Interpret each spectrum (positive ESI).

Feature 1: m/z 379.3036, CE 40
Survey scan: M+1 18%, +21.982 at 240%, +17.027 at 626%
89.0598	100	C4H9O2+
57.0702	77	C4H9+
85.1013	51	C6H13+
269.9333	50
71.0854	48	C5H11+
73.0562	42
75.9152	40
115.0355	38
68.8852	37
ID: Tentative composition C20H43O6+. Observed at 13.0 min.
Chance of each structure for C20H42O6 [M+H]+: 2-[2-[2-[2-(2-decoxyethoxy)ethoxy]ethoxy]ethoxy]ethanol, CCCCCCCCCCOCCOCCOCCOCCOCCO 0.43; something else 0.57

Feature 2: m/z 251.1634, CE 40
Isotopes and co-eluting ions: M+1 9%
57.0702	100	C4H9+
251.1643	56	C15H23O3+ (precursor)
195.1018	43	C11H15O3+ loss of C4H8
92.0763	20
139.0390	12	C7H7O3+
232.9908	11
126.9559	10
71.9731	10
63.0027	9
ID: [M+H]+ of C15H22O3; best candidate, uncertain: 3,5-Di-Tert-Butyl-4-Hydroxybenzoic Acid, CC(C)(C)c1cc(C(=O)O)cc(C(C)(C)C)c1O. Class: Benzene and substituted derivatives. Observed at 12.9 min.
Chance of each structure for C15H22O3 [M+H]+: 3,5-Di-Tert-Butyl-4-Hydroxybenzoic Acid, CC(C)(C)c1cc(C(=O)O)cc(C(C)(C)C)c1O 0.65; something else 0.35

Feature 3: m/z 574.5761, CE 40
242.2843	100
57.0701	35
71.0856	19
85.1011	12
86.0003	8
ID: No confident formula. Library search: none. Observed at 15.0 min.

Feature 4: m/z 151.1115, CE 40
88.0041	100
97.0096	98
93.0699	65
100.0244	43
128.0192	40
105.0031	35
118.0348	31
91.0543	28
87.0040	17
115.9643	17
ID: Tentative composition C10H15O+. Some main peaks are unassigned, so the spectrum may be mixed. The spectrum may be mixed. Observed at 10.0 min.

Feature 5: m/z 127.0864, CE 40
111.0918	100
58.0655	94	C3H8N+ loss of C3H3NO
59.0606	92	C2H7N2+ loss of C4H4O
70.0650	79	C4H8N+ loss of C2H3NO
81.0337	67	C5H5O+ loss of CH6N2
85.0761	65	C4H9N2+ loss of C2H2O
ID: Composition C6H11N2O+; not identified further. The spectrum may be mixed. Observed at 14.0 min.

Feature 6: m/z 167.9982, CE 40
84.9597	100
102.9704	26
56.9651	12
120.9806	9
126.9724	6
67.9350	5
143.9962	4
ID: Reads as inorganic or metal-containing ion. The spectrum may be mixed. Observed at 12.7 min.

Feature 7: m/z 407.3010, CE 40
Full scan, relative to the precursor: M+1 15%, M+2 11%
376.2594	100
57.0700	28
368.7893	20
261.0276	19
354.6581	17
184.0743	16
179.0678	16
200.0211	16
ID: Mass differences fit CH5N to 376.2594. Candidate ion formulas, none certain: C22H39N4O3+ (58% of fragment height). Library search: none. Observed at 12.6 min.

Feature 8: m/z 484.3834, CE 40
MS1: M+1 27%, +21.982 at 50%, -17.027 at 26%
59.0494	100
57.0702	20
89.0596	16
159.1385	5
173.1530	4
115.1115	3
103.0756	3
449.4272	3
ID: No confident formula. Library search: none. Observed at 12.2 min.

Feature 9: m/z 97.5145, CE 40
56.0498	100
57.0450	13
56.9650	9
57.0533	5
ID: No confident formula. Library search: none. The spectrum may be mixed. Observed at 10.6 min.

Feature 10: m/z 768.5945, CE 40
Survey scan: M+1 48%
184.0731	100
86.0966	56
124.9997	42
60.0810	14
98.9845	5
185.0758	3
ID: No confident formula. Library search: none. Observed at 15.1 min.

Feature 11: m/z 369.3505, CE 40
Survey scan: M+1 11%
124.0867	100
81.0701	56	C6H9+
95.0857	52	C7H11+
147.1171	43	C11H15+
93.0701	42	C7H9+
369.3508	26	C27H45+ (precursor)
67.0543	23	C5H7+
109.1011	22	C8H13+
119.0855	21	C9H11+
79.0544	18	C6H7+
ID: Composition C27H45+; not identified further. Observed at 12.8 min.

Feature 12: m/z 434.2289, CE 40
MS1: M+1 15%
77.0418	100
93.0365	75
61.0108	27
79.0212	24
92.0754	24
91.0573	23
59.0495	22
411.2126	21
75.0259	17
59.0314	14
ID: Candidate ion formulas, none certain: C23H36N3OS2+ (68% of fragment height). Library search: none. Observed at 12.4 min.

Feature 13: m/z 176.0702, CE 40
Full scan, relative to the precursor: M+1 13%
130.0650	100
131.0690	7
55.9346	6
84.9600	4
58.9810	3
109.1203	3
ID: Mass differences fit CH2O2 to 130.0650. Candidate ion formulas, none certain: C10H10NO2+ (48% of fragment height). The first would be C10H9NO2 as [M+H]+. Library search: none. Observed at 9.9 min.

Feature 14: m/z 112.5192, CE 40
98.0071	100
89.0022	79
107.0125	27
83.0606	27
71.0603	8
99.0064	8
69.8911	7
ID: No confident formula. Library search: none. The spectrum may be mixed. Observed at 15.8 min.

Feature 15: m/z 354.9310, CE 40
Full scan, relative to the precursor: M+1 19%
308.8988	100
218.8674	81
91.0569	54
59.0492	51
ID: Reads as inorganic or metal-containing ion. This scan alone may not settle the call. Observed at 15.7 min.

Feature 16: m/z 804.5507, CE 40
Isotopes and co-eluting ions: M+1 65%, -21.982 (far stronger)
86.0966	100	C5H12N+
184.0726	55
621.4813	49
745.4774	46	C41H71NaO8P+ loss of C3H9N
146.9815	43	C2H5NaO4P+
804.5491	34	C44H80NNaO8P+ (precursor)
71.0731	12
67.0543	12	C5H7+
57.0702	11	C4H9+
71.0856	11	C5H11+
ID: Ion C44H80NNaO8P+, likely [M+Na]+ of C44H80NO8P; structure open. Class: Glycerophospholipids. This scan alone may not settle the call. Observed at 13.7 min.

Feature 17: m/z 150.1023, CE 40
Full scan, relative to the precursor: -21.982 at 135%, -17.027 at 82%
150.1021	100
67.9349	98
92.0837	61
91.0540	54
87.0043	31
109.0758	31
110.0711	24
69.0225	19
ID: Tentative composition C8H12N3+. Observed at 15.1 min.

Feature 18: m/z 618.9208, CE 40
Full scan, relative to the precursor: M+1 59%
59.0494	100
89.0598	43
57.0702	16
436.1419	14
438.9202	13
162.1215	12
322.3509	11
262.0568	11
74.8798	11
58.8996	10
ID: No confident formula. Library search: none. Observed at 12.7 min.

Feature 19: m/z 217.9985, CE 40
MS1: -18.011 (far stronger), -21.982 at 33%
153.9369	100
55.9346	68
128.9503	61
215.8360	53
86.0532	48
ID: Reads as inorganic or metal-containing ion. Observed at 11.5 min.

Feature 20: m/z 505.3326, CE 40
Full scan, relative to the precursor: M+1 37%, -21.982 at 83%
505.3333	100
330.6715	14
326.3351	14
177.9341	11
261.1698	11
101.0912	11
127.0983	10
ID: Composition C24H50NaO9+; not identified further. Another ion of the same compound would help confirm this. Observed at 10.4 min.

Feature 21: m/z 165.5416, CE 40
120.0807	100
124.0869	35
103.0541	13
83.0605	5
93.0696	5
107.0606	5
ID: Reads as multiply charged ion. Another ion of the same compound would help confirm this. The spectrum may be mixed. Observed at 11.5 min.

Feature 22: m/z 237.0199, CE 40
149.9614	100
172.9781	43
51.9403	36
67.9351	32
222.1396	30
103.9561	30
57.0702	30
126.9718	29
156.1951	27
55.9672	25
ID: Reads as inorganic or metal-containing ion. Observed at 14.3 min.

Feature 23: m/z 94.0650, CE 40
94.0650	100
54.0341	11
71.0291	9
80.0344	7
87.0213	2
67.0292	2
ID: Composition C6H8N+; not identified further. This scan alone may not settle the call. The spectrum may be mixed. Observed at 15.2 min.

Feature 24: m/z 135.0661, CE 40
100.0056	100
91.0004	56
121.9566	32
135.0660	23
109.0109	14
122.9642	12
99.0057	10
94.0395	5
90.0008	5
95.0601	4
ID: Tentative composition C6H7N4+. The call may need more than this one scan. Some main peaks are unassigned, so the spectrum may be mixed. The spectrum may be mixed. Observed at 15.8 min.

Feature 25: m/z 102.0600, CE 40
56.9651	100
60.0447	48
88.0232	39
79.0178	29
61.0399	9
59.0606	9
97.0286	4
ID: No confident formula. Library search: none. The spectrum may be mixed. Observed at 10.5 min.

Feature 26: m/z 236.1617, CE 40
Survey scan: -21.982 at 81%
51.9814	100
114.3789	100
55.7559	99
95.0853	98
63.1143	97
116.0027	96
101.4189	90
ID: Composition C12H23NNaO2+; not identified further. Another ion of the same compound would help confirm this. Some main peaks are unassigned, so the spectrum may be mixed. Observed at 10.5 min.

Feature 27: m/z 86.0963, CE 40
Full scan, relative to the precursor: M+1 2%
86.0964	100	C5H12N+ (precursor)
69.0700	97	C5H9+ loss of NH3
71.0731	34
70.0652	6	C4H8N+ loss of CH4
56.0497	6	C3H6N+ loss of C2H6
55.0182	5
ID: Composition C5H12N+; not identified further. This scan alone may not settle the call. Observed at 10.9 min.

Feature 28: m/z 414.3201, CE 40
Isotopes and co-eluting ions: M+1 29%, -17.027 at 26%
121.0647	100	C8H9O+
271.1526	93
71.0856	87	C5H11+
89.0595	67
57.0702	49	C4H9+
85.1014	36	C6H13+
119.0859	34	C9H11+
93.0700	17	C7H9+
165.0916	17	C10H13O2+
95.0495	13	C6H7O+
ID: [M+NH4]+ of C23H40O5; a weak lead is nonoxynol 4, CCCCCCCCCc1ccc(OCCOCCOCCOCCO)cc1 or something close to it. Observed at 14.4 min.
Chance of each structure for C23H40O5 [M+NH4]+: CCCCCCC(C)(C)c1ccc(OCCOCCOCCOCCO)cc1 0.30; nonoxynol 4, CCCCCCCCCc1ccc(OCCOCCOCCOCCO)cc1 0.19; something else 0.51

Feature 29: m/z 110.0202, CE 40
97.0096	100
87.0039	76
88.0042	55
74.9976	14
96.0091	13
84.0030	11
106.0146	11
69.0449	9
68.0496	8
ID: No confident formula. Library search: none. The spectrum may be mixed. Observed at 15.8 min.

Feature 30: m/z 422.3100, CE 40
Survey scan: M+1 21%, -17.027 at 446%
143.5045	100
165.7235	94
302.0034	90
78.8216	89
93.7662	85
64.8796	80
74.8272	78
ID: Composition C21H44NO7+; not identified further. This scan alone may not settle the call. Some main peaks are unassigned, so the spectrum may be mixed. Observed at 10.5 min.

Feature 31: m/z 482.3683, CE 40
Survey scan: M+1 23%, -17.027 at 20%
57.0338	100	C3H5O+
59.0494	36	C3H7O+
157.1219	27	C9H17O2+
99.0804	11	C6H11O+
89.0596	5	C4H9O2+
115.0752	4
117.0907	3
ID: Ion C24H52NO8+, likely [M+NH4]+ of C24H48O8; structure open. Class: Organooxygen compounds. Observed at 11.9 min.
Chance of each structure for C24H48O8 [M+NH4]+: C=CCOCC(C)OCC(C)OCC(C)OCC(C)OCC(C)OCC(C)OCC(C)O (in silico) 0.22; something else 0.78

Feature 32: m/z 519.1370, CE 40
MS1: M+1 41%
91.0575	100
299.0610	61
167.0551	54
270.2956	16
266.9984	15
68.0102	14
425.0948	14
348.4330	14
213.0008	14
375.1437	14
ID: Reads as siloxane background ion. This scan alone may not settle the call. Observed at 15.5 min.

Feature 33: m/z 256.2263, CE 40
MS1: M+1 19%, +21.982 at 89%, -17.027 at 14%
67.0544	100	C5H7+
81.0701	99	C6H9+
69.0700	94	C5H9+
95.0854	81	C7H11+
55.0546	46	C4H7+
97.1012	17	C7H13+
109.1010	17	C8H13+
83.0856	17	C6H11+
221.1888	11
57.0702	10	C4H9+
ID: Composition C15H30NO2+; not identified further. This scan alone may not settle the call. Observed at 12.4 min.

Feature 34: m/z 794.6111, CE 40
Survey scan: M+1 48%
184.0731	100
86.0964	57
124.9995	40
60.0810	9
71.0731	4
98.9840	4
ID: No confident formula. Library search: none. Observed at 14.6 min.

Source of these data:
Organism or sample type: Canis lupus familiaris
Instrument: Thermo Q Exactive Orbitrap
Sample: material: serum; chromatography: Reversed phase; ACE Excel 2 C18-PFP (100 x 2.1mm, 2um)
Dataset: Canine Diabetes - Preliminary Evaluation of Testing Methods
